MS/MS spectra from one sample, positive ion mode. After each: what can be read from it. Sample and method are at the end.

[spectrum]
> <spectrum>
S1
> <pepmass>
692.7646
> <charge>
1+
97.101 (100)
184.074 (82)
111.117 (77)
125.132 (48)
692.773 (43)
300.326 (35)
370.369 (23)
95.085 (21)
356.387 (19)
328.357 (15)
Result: Small ions: 125.132 C9H17+, 111.117 C8H15+, 97.101 C7H13+, 95.085 C7H11+. Eluted at 4274 s.

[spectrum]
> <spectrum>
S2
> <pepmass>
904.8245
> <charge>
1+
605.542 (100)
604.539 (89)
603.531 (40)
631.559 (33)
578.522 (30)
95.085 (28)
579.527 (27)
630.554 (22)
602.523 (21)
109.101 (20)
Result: Composition C57H108NO6+; not identified further. What was isolated is the M+2 isotope of that ion. Eluted at 4294 s.

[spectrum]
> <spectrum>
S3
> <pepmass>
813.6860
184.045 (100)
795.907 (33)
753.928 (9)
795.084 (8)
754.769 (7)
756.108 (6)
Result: Best ion formula, uncertain: C47H94N2O6P+. This scan alone may not settle the call. Eluted at 4277 s.

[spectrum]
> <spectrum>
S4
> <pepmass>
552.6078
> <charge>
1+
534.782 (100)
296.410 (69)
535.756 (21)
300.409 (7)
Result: Best ion formula, uncertain: C37H78NO+. This scan alone may not settle the call. Eluted at 4297 s.

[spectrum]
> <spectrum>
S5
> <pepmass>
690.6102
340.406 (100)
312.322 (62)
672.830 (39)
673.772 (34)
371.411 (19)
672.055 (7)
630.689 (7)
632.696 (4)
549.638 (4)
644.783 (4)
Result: Best ion formula, uncertain: C47H78NO2+. What was isolated is the M+2 isotope of that ion. Eluted at 4300 s.

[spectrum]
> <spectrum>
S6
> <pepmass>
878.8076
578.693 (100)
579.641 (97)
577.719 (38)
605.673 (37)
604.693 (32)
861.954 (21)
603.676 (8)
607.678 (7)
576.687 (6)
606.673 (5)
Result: Best ion formula, uncertain: C55H106NO6+. What was isolated is the M+2 isotope of that ion. Eluted at 4284 s.

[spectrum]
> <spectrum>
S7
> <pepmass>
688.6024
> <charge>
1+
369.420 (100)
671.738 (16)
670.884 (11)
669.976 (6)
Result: Likely inorganic or metal-containing ion. Eluted at 4292 s.

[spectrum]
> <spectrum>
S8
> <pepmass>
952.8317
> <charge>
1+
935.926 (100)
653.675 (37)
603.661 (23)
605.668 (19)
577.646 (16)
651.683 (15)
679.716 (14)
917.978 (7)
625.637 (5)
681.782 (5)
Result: Best ion formula, uncertain: C61H110NO6+. Eluted at 4276 s.

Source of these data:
Sample origin: Homo sapiens
Acquired on: LTQ Orbitrap Velos
Study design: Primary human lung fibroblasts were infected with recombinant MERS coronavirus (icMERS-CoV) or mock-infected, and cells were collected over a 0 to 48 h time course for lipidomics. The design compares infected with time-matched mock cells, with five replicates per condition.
Sample metadata: method: lipidomics LC-MS/MS, positive mode, HSS T3, LTQ Orbitrap Velos; treatment: icMERS-CoV infection; time: 24 h; material: primary lung fibroblasts
Study: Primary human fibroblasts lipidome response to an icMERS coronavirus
